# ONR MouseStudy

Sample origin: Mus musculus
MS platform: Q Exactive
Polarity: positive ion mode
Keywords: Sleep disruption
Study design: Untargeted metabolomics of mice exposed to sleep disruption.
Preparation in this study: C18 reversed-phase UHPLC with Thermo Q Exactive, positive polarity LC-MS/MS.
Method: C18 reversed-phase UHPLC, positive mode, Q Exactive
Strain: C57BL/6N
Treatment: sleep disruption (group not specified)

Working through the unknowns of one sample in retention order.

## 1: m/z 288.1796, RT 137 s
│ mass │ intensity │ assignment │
│ 70.0655 │ 204 │  │
│ 81.0700 │ 305 │ C6H9+ │
│ 84.0809 │ 463 │  │
│ 86.0965 │ 494 │  │
│ 93.0699 │ 254 │ C7H9+ │
│ 95.0854 │ 303 │ C7H11+ │
│ 107.0854 │ 272 │ C8H11+ │
│ 109.1010 │ 214 │ C8H13+ │
│ 119.0856 │ 195 │ C9H11+ │
│ 133.1010 │ 311 │  │
│ 147.1169 │ 239 │ C11H15+ │
│ 175.1110 │ 194 │ C12H15O+ │
│ 193.1220 │ 299 │ C12H17O2+ (loss of C2H9NO3) │
│ 211.1322 │ 236 │ C12H19O3+ (loss of C2H7NO2) │
│ 233.1534 │ 394 │  │
│ 251.1640 │ 1000 │  │
│ 252.1672 │ 312 │  │
│ 269.1736 │ 207 │  │
Interpretation: Ion formula probably C14H26NO5+. Estimated probability 0.78.

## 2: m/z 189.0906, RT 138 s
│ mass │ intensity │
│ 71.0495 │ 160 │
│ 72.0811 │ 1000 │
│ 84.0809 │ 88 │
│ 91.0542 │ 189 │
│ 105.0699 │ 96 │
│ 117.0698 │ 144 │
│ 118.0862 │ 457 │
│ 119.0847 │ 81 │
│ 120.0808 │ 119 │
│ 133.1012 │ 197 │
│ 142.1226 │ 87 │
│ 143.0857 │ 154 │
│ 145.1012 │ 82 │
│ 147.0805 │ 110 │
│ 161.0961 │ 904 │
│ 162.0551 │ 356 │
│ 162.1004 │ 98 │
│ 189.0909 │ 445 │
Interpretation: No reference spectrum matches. No formula scored well. Precursor loses CO to 161.0961, C2H2O to 147.0805, CH2O2 to 143.0857. Small ions: 145.1012 C11H13+, 143.0857 C11H11+, 120.0808 C8H10N+, 119.0847 C9H11+, 117.0698 C9H9+, 105.0699 C8H9+, 91.0542 C7H7+, 84.0809 C5H10N+, 72.0811 C4H10N+, 71.0495 C4H7O+.

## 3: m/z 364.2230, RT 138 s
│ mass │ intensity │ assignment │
│ 55.0547 │ 26 │  │
│ 70.0654 │ 26 │  │
│ 72.0811 │ 1000 │ C4H10N+ │
│ 73.0844 │ 42 │  │
│ 120.0807 │ 72 │ C8H10N+ │
│ 166.0863 │ 78 │ C9H12NO2+ │
│ 171.1492 │ 704 │ C9H19N2O+ │
│ 172.1527 │ 67 │  │
│ 199.1440 │ 265 │ C10H19N2O2+ │
│ 200.1475 │ 31 │  │
│ 265.1543 │ 42 │ C14H21N2O3+ (loss of C5H9NO) │
Interpretation: [M+H]+ of C19H29N3O4; probably Val-Val-Phe, CC(C)C(N)C(=O)NC(C(=O)NC(Cc1ccccc1)C(=O)O)C(C)C or a near isomer. Likely class: Polypeptides. Estimated probability 0.76.
Chance of each structure for C19H29N3O4 [M+H]+: Val-Val-Phe, CC(C)C(N)C(=O)NC(C(=O)NC(Cc1ccccc1)C(=O)O)C(C)C, p=76%; none of these, p=24%

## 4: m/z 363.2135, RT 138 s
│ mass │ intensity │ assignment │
│ 55.0547 │ 23 │  │
│ 72.0810 │ 1000 │ C4H10N+ │
│ 116.0705 │ 23 │  │
│ 120.0807 │ 85 │ C8H10N+ │
│ 166.0862 │ 88 │ C9H12NO2+ │
│ 171.1491 │ 796 │ C9H19N2O+ │
│ 199.1439 │ 319 │ C10H19N2O2+ │
│ 265.1541 │ 50 │ C14H21N2O3+ (loss of C2H10O4) │
│ 309.1797 │ 23 │  │
Interpretation: Ion C16H31N2O7+, likely [M+H]+ of C16H30N2O7; structure open. A better scan would help confirm this. Estimated probability 0.80.

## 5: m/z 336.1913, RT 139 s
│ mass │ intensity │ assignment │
│ 69.0702 │ 46 │ C5H9+ │
│ 70.0654 │ 44 │ C4H8N+ │
│ 72.0810 │ 28 │  │
│ 74.0603 │ 21 │  │
│ 84.0809 │ 67 │ C5H10N+ │
│ 86.0965 │ 1000 │ C5H12N+ │
│ 87.0997 │ 55 │  │
│ 120.0807 │ 185 │ C8H10N+ │
│ 129.1021 │ 40 │  │
│ 143.1177 │ 44 │ C7H15N2O+ │
│ 166.0862 │ 221 │ C9H12NO2+ │
│ 167.0899 │ 23 │  │
│ 171.1127 │ 125 │ C8H15N2O2+ │
│ 177.1023 │ 52 │ C10H13N2O+ │
│ 223.1078 │ 138 │ C11H15N2O3+ │
│ 336.1892 │ 21 │ C17H26N3O4+ (precursor) │
Interpretation: [M+H]+ of C17H25N3O4; a weak lead is Ile-Gly-Phe, CCC(C)C(N)C(=O)NCC(=O)NC(Cc1ccccc1)C(=O)O or something close to it. Likely class: Polypeptides. Estimated probability 0.61.
Chance of each structure for C17H25N3O4 [M+H]+: Ile-Gly-Phe, CCC(C)C(N)C(=O)NCC(=O)NC(Cc1ccccc1)C(=O)O, p=61%; Leu-Gly-Phe, CC(C)CC(N)C(=O)NCC(=O)NC(Cc1ccccc1)C(=O)O, p=15%; none of these, p=24%

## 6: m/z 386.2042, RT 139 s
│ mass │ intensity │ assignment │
│ 55.0547 │ 78 │ C4H7+ │
│ 70.0654 │ 436 │ C4H8N+ │
│ 72.0811 │ 564 │ C4H10N+ │
│ 84.0445 │ 92 │ C4H6NO+ │
│ 84.0809 │ 447 │ C5H10N+ │
│ 86.0965 │ 809 │ C5H12N+ │
│ 110.0715 │ 122 │ C5H8N3+ │
│ 116.0706 │ 245 │ C5H10NO2+ │
│ 120.0807 │ 188 │ C8H10N+ │
│ 129.1022 │ 241 │  │
│ 130.0863 │ 140 │ C6H12NO2+ │
│ 140.0683 │ 93 │ C5H11NNaO2+ │
│ 143.1181 │ 99 │ C7H15N2O+ │
│ 150.0526 │ 89 │ C6H9NNaO2+ │
│ 156.0768 │ 76 │ C6H10N3O2+ │
│ 188.0682 │ 508 │ C9H11NNaO2+ │
│ 239.1366 │ 404 │ C10H20N2NaO3+ │
│ 386.2057 │ 1000 │ C19H29N3NaO4+ (precursor) │
Interpretation: Ion C19H29N3NaO4+, likely [M+Na]+ of C19H29N3O4; structure open. Estimated probability 0.89.
Chance of each structure for C19H29N3O4 [M+Na]+: Val-Val-Phe, CC(C)C(N)C(=O)NC(C(=O)NC(Cc1ccccc1)C(=O)O)C(C)C, p=48%; none of these, p=52%

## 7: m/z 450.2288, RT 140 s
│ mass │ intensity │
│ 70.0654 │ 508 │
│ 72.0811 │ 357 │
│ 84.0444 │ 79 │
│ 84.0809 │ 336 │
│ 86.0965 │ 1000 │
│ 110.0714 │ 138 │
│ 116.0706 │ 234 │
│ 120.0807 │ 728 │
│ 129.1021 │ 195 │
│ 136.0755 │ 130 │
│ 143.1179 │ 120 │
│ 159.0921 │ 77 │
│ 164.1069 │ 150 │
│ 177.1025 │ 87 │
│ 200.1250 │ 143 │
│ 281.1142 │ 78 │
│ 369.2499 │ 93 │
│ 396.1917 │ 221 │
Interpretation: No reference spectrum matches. No formula scored well. Small ions: 159.0921 C10H11N2+, 120.0807 C8H10N+, 116.0706 C5H10NO2+, 86.0965 C5H12N+, 84.0809 C5H10N+, 84.0444 C4H6NO+, 72.0811 C4H10N+, 70.0654 C4H8N+.

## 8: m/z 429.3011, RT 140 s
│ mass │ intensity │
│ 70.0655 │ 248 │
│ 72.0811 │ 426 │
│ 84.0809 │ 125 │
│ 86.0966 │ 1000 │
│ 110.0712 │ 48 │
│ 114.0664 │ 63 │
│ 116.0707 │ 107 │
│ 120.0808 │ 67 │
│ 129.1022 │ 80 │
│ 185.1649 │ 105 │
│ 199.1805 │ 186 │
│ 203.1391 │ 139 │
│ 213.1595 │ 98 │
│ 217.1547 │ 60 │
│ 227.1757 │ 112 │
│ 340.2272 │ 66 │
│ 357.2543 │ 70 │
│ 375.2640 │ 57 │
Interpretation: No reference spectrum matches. No formula scored well. Small ions: 120.0808 C8H10N+, 116.0707 C5H10NO2+, 86.0966 C5H12N+, 84.0809 C5H10N+, 72.0811 C4H10N+, 70.0655 C4H8N+.

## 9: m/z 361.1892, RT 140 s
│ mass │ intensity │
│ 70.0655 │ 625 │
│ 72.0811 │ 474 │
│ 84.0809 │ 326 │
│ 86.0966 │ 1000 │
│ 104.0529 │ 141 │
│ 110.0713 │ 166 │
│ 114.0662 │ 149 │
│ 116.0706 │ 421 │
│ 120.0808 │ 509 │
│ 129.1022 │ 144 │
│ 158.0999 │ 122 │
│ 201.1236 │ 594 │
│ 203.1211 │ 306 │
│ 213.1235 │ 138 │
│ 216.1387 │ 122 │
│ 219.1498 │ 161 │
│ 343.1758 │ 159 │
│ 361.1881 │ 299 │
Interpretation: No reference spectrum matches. Formula candidates: C15H29N4O4S+ (score 0.21, explains 93%). Small ions: 120.0808 C8H10N+, 116.0706 C5H10NO2+, 86.0966 C5H12N+, 84.0809 C5H10N+, 72.0811 C4H10N+, 70.0655 C4H8N+.

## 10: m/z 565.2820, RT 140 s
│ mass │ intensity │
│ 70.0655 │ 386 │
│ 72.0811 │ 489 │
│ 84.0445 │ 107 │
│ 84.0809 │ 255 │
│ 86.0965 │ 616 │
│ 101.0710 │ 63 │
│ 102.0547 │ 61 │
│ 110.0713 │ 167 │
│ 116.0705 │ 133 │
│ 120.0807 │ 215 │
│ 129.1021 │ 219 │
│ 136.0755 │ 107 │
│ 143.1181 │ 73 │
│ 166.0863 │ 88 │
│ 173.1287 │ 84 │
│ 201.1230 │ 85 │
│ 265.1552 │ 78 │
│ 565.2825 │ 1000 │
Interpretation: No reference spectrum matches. Formula candidates: C22H41N6O11+ (score 0.10, explains 100%). Small ions: 143.1181 C7H15N2O+, 120.0807 C8H10N+, 116.0705 C5H10NO2+, 102.0547 C4H8NO2+, 101.0710 C4H9N2O+, 86.0965 C5H12N+, 84.0809 C5H10N+, 84.0445 C4H6NO+, 72.0811 C4H10N+, 70.0655 C4H8N+.

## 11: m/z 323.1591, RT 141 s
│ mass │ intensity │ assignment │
│ 84.0809 │ 25 │  │
│ 86.0965 │ 30 │  │
│ 124.0756 │ 216 │ C7H10NO+ │
│ 136.0756 │ 94 │ C8H10NO+ │
│ 164.0706 │ 1000 │ C9H10NO2+ │
│ 165.0741 │ 100 │  │
│ 182.0811 │ 807 │ C9H12NO3+ │
│ 183.0846 │ 84 │  │
Interpretation: Ion formula probably C16H23N2O5+. Estimated probability 0.51.

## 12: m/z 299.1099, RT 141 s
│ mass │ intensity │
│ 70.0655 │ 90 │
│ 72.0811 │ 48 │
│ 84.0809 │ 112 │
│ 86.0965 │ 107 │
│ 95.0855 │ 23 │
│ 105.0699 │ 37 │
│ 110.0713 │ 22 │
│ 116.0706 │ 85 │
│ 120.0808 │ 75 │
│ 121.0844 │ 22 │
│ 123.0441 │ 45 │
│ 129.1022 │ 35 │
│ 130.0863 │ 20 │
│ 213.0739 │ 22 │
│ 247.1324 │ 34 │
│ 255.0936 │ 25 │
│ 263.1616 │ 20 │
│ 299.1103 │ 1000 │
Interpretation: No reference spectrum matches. No formula scored well. Small ions: 120.0808 C8H10N+, 116.0706 C5H10NO2+, 105.0699 C8H9+, 95.0855 C7H11+, 86.0965 C5H12N+, 84.0809 C5H10N+, 72.0811 C4H10N+, 70.0655 C4H8N+.

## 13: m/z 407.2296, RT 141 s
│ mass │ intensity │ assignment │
│ 69.0702 │ 47 │ C5H9+ │
│ 70.0654 │ 232 │ C4H8N+ │
│ 72.0810 │ 154 │ C4H10N+ │
│ 74.0603 │ 56 │ C3H8NO+ │
│ 84.0446 │ 81 │ C4H6NO+ │
│ 84.0809 │ 168 │ C5H10N+ │
│ 86.0965 │ 1000 │ C5H12N+ │
│ 104.0705 │ 53 │ C4H10NO2+ │
│ 110.0715 │ 54 │ C5H8N3+ │
│ 116.0705 │ 119 │ C5H10NO2+ │
│ 120.0807 │ 183 │ C8H10N+ │
│ 129.1021 │ 142 │  │
│ 131.1179 │ 88 │ C6H15N2O+ │
│ 145.0969 │ 73 │ C6H13N2O2+ │
│ 166.0862 │ 102 │ C9H12NO2+ │
│ 225.1235 │ 51 │ C11H17N2O3+ │
│ 242.1495 │ 96 │ C11H20N3O3+ │
│ 276.1337 │ 58 │ C14H18N3O3+ │
Interpretation: [M+H]+ of C20H30N4O5; a weak lead is Leu-Gln-Phe, CC(C)CC(N)C(=O)NC(CCC(N)=O)C(=O)NC(Cc1ccccc1)C(=O)O or something close to it. Estimated probability 0.52.
Chance of each structure for C20H30N4O5 [M+H]+: Ile-Gln-Phe, CCC(C)C(N)C(=O)NC(CCC(N)=O)C(=O)NC(Cc1ccccc1)C(=O)O, p=30%; Leu-Gln-Phe, CC(C)CC(N)C(=O)NC(CCC(N)=O)C(=O)NC(Cc1ccccc1)C(=O)O, p=11%; none of these, p=59%

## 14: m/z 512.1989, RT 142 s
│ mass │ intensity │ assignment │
│ 70.0654 │ 595 │ C4H8N+ │
│ 72.0810 │ 327 │ C4H10N+ │
│ 84.0808 │ 259 │ C5H10N+ │
│ 86.0965 │ 917 │ C5H12N+ │
│ 110.0712 │ 162 │ C5H8N3+ │
│ 116.0705 │ 202 │ C5H10NO2+ │
│ 140.0704 │ 323 │ C7H10NO2+ │
│ 148.0756 │ 329 │ C9H10NO+ │
│ 172.0715 │ 178 │ C6H10N3O3+ │
│ 187.1076 │ 512 │ C8H15N2O3+ │
│ 213.1596 │ 161 │ C11H21N2O2+ │
│ 285.1552 │ 197 │  │
│ 287.1383 │ 450 │ C16H19N2O3+ │
│ 299.1382 │ 322 │ C17H19N2O3+ │
│ 327.1334 │ 1000 │ C18H19N2O4+ │
│ 328.1368 │ 191 │  │
│ 353.1133 │ 245 │ C19H17N2O5+ │
│ 468.2133 │ 180 │ C25H30N3O6+ (loss of CO2) │
Interpretation: Ion formula probably C26H30N3O8+. A better scan would help confirm this. Estimated probability 0.64.

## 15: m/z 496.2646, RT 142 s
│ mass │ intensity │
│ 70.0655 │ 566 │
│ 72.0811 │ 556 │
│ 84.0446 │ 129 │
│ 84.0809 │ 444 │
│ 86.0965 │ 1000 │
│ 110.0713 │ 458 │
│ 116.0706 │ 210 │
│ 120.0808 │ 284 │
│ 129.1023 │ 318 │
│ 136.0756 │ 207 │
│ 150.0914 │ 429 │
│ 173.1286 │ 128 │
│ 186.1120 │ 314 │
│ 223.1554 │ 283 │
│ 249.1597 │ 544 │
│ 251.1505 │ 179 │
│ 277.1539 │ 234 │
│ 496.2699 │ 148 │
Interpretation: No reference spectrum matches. Formula candidates: C24H38N3O8+ (score 0.14, explains 100%). Small ions: 150.0914 C9H12NO+, 120.0808 C8H10N+, 116.0706 C5H10NO2+, 86.0965 C5H12N+, 84.0809 C5H10N+, 84.0446 C4H6NO+, 72.0811 C4H10N+, 70.0655 C4H8N+.

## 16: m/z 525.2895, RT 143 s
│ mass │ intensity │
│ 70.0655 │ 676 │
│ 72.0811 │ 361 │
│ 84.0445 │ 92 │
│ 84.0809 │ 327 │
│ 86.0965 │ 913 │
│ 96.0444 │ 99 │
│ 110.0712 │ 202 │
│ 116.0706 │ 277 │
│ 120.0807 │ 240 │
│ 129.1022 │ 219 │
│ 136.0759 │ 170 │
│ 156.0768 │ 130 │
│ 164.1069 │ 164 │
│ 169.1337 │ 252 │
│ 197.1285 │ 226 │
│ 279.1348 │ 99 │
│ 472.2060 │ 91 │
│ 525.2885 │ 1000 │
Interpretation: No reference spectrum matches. No formula scored well. Small ions: 169.1337 C9H17N2O+, 136.0759 C8H10NO+, 120.0807 C8H10N+, 116.0706 C5H10NO2+, 110.0712 C5H8N3+, 86.0965 C5H12N+, 84.0809 C5H10N+, 84.0445 C4H6NO+, 72.0811 C4H10N+, 70.0655 C4H8N+.

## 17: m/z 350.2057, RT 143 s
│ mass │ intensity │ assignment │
│ 69.0702 │ 50 │ C5H9+ │
│ 70.0654 │ 153 │ C4H8N+ │
│ 72.0811 │ 86 │ C4H10N+ │
│ 81.0702 │ 38 │  │
│ 84.0809 │ 143 │ C5H10N+ │
│ 86.0350 │ 47 │  │
│ 86.0965 │ 1000 │ C5H12N+ │
│ 87.0998 │ 52 │  │
│ 116.0705 │ 77 │ C5H10NO2+ │
│ 120.0808 │ 273 │ C8H10N+ │
│ 129.1022 │ 69 │  │
│ 157.1336 │ 312 │ C8H17N2O+ │
│ 166.0863 │ 251 │ C9H12NO2+ │
│ 185.1286 │ 245 │ C9H17N2O2+ │
│ 191.1180 │ 70 │ C11H15N2O+ │
│ 201.1235 │ 72 │ C9H17N2O3+ │
│ 237.1235 │ 131 │ C12H17N2O3+ │
│ 248.1392 │ 512 │ C13H18N3O2+ │
Interpretation: Ion C18H28N3O4+, likely [M+H]+ of C18H27N3O4; structure open. Likely class: Polypeptides. Estimated probability 0.99.
Chance of each structure for C18H27N3O4 [M+H]+: Leu-Ala-Phe, CC(C)CC(N)C(=O)NC(C)C(=O)NC(Cc1ccccc1)C(=O)O, p=11%; Ile-Ala-Phe, CCC(C)C(N)C(=O)NC(C)C(=O)NC(Cc1ccccc1)C(=O)O, p=8%; Ala-Ile-Phe, CCC(C)C(NC(=O)C(C)N)C(=O)NC(Cc1ccccc1)C(=O)O, p=3%; none of these, p=78%

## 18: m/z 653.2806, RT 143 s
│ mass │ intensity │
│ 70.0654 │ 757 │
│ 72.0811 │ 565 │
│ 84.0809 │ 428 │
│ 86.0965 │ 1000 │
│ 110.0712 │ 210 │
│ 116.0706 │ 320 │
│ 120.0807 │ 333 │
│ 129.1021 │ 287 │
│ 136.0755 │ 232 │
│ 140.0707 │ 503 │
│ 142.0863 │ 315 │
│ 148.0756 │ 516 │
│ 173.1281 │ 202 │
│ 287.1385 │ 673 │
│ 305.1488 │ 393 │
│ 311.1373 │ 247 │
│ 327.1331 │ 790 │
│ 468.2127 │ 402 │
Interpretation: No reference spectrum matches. No formula scored well. Small ions: 140.0707 C7H10NO2+, 120.0807 C8H10N+, 116.0706 C5H10NO2+, 110.0712 C5H8N3+, 86.0965 C5H12N+, 84.0809 C5H10N+, 72.0811 C4H10N+, 70.0654 C4H8N+.

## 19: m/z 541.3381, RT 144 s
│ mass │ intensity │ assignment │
│ 70.0655 │ 388 │ C4H8N+ │
│ 72.0811 │ 576 │ C4H10N+ │
│ 84.0809 │ 169 │ C5H10N+ │
│ 86.0965 │ 591 │ C5H12N+ │
│ 100.0757 │ 1000 │ C5H10NO+ │
│ 110.0712 │ 80 │ C5H8N3+ │
│ 116.0706 │ 237 │ C5H10NO2+ │
│ 120.0808 │ 117 │ C8H10N+ │
│ 129.1023 │ 114 │  │
│ 171.1492 │ 365 │ C9H19N2O+ │
│ 197.0921 │ 111 │ C9H13N2O3+ │
│ 206.1175 │ 486 │ C12H16NO2+ │
│ 214.1185 │ 803 │ C9H16N3O3+ │
│ 215.1397 │ 73 │ C10H19N2O3+ │
│ 257.0892 │ 170 │ C9H13N4O5+ │
│ 277.1907 │ 126 │ C16H25N2O2+ │
│ 327.2023 │ 337 │ C15H27N4O4+ │
│ 541.3391 │ 553 │ C30H45N4O5+ (precursor) │
Interpretation: Ion formula probably C30H45N4O5+. Estimated probability 0.68.
Chance of each structure for C30H44N4O5 [M+H]+: CC(=O)NCCCNCCCCN(CCCNC(=O)CCc1ccc(O)cc1)C(=O)CCc1ccc(O)cc1 (in silico), p=11%; none of these, p=89%

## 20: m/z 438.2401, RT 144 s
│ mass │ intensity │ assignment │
│ 70.0655 │ 380 │ C4H8N+ │
│ 72.0811 │ 381 │ C4H10N+ │
│ 84.0445 │ 94 │ C4H6NO+ │
│ 84.0809 │ 306 │ C5H10N+ │
│ 86.0965 │ 602 │ C5H12N+ │
│ 110.0714 │ 130 │ C5H8N3+ │
│ 116.0706 │ 165 │ C5H10NO2+ │
│ 120.0808 │ 153 │ C8H10N+ │
│ 129.1023 │ 162 │  │
│ 130.0862 │ 93 │ C6H12NO2+ │
│ 136.0760 │ 91 │ C8H10NO+ │
│ 137.0457 │ 75 │  │
│ 251.0701 │ 373 │ C16H11O3+ │
│ 324.1581 │ 148 │ C20H22NO3+ │
│ 349.1542 │ 108 │ C21H21N2O3+ (loss of C4H11NO) │
│ 350.1382 │ 514 │ C21H20NO4+ (loss of C4H12N2) │
│ 351.1418 │ 149 │  │
│ 438.2381 │ 1000 │ C25H32N3O4+ (precursor) │
Interpretation: Ion C25H32N3O4+, likely [M+H]+ of C25H31N3O4; structure open. A better scan would help confirm this. Estimated probability 0.88.
Chance of each structure for C25H31N3O4 [M+H]+: Lunarine, O=C1CCC23C=CC(=O)NCCCCNCCCNC(=O)C=Cc4ccc(c2c4)OC3C1, p=15%; Dicoumaroyl Spermidine, O=C(C=Cc1ccc(O)cc1)NCCCCNCCCNC(=O)C=Cc1ccc(O)cc1, p=12%; O=C1CCC23C=CC(=O)NCCCNCCCCNC(=O)C=Cc4ccc(c2c4)OC3C1, p=3%; none of these, p=70%

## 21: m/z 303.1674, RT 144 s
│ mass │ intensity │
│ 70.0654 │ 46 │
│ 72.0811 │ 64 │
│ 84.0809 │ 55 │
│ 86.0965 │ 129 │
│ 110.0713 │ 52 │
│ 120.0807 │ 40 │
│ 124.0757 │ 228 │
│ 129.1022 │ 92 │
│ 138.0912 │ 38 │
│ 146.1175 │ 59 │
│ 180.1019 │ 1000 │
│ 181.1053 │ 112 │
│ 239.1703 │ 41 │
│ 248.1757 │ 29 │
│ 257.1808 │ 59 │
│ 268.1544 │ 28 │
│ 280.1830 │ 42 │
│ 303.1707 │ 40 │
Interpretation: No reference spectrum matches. No formula scored well. Small ions: 86.0965 C5H12N+, 84.0809 C5H10N+, 72.0811 C4H10N+.

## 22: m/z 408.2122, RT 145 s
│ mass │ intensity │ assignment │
│ 69.0702 │ 35 │  │
│ 70.0654 │ 82 │ C4H8N+ │
│ 72.0810 │ 72 │ C4H10N+ │
│ 84.0445 │ 49 │ C4H6NO+ │
│ 84.0809 │ 59 │ C5H10N+ │
│ 86.0965 │ 1000 │ C5H12N+ │
│ 87.0997 │ 51 │  │
│ 102.0550 │ 81 │ C4H8NO2+ │
│ 116.0705 │ 28 │  │
│ 120.0807 │ 137 │ C8H10N+ │
│ 129.1022 │ 42 │  │
│ 166.0862 │ 149 │ C9H12NO2+ │
│ 215.1391 │ 366 │ C10H19N2O3+ │
│ 216.1427 │ 40 │  │
│ 231.1127 │ 75 │ C13H15N2O2+ │
│ 243.1338 │ 259 │ C11H19N2O4+ │
│ 244.1368 │ 32 │  │
│ 277.1178 │ 129 │ C14H17N2O4+ │
Interpretation: [M+H]+ of C20H29N3O6; a weak lead is Ile-Glu-Phe, CCC(C)C(N)C(=O)NC(CCC(=O)O)C(=O)NC(Cc1ccccc1)C(=O)O or something close to it. Estimated probability 0.52.
Chance of each structure for C20H29N3O6 [M+H]+: Ile-Glu-Phe, CCC(C)C(N)C(=O)NC(CCC(=O)O)C(=O)NC(Cc1ccccc1)C(=O)O, p=34%; Leu-Glu-Phe, CC(C)CC(N)C(=O)NC(CCC(=O)O)C(=O)NC(Cc1ccccc1)C(=O)O, p=9%; Glu-Ile-Phe, CCC(C)C(NC(=O)C(N)CCC(=O)O)C(=O)NC(Cc1ccccc1)C(=O)O, p=4%; none of these, p=53%

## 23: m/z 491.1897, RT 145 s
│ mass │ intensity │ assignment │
│ 70.0654 │ 389 │ C4H8N+ │
│ 72.0811 │ 279 │ C4H10N+ │
│ 84.0444 │ 68 │ C4H6NO+ │
│ 84.0809 │ 257 │ C5H10N+ │
│ 86.0965 │ 611 │ C5H12N+ │
│ 102.0550 │ 64 │ C4H8NO2+ │
│ 104.0529 │ 41 │  │
│ 110.0712 │ 78 │ C5H8N3+ │
│ 116.0705 │ 167 │ C5H10NO2+ │
│ 120.0808 │ 190 │ C8H10N+ │
│ 129.1022 │ 129 │  │
│ 130.0862 │ 76 │ C6H12NO2+ │
│ 132.1019 │ 61 │ C6H14NO2+ │
│ 136.0756 │ 146 │ C8H10NO+ │
│ 201.1235 │ 55 │ C9H17N2O3+ │
│ 257.0894 │ 1000 │  │
│ 258.0930 │ 117 │  │
│ 263.1382 │ 71 │ C14H19N2O3+ │
Interpretation: Ion formula probably C24H28N4NaO6+. Estimated probability 0.66.

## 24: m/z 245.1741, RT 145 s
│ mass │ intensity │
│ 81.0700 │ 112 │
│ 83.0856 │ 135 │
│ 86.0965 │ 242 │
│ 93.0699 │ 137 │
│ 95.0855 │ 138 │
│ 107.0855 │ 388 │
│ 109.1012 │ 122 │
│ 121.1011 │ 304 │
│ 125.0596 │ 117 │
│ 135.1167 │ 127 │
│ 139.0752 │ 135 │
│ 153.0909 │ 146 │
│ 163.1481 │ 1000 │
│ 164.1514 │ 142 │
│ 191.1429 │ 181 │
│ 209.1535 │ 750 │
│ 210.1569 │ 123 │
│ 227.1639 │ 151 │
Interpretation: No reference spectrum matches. No formula scored well. Precursor loses H2O to 227.1639, 2 H2O to 209.1535, 3 H2O to 191.1429. Small ions: 109.1012 C8H13+, 95.0855 C7H11+, 86.0965 C5H12N+, 83.0856 C6H11+, 81.0700 C6H9+.

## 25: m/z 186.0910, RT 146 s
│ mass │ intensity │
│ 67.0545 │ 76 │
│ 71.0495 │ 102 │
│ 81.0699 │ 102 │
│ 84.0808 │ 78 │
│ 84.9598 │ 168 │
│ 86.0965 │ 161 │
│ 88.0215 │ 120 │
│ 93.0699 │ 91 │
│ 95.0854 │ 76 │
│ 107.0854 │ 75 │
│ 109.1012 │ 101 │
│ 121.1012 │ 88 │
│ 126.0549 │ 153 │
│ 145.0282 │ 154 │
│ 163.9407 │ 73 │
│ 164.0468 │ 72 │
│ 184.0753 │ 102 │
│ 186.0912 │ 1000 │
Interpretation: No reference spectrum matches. No formula scored well. Small ions: 109.1012 C8H13+, 107.0854 C8H11+, 93.0699 C7H9+, 84.0808 C5H10N+, 81.0699 C6H9+, 71.0495 C4H7O+, 67.0545 C5H7+.
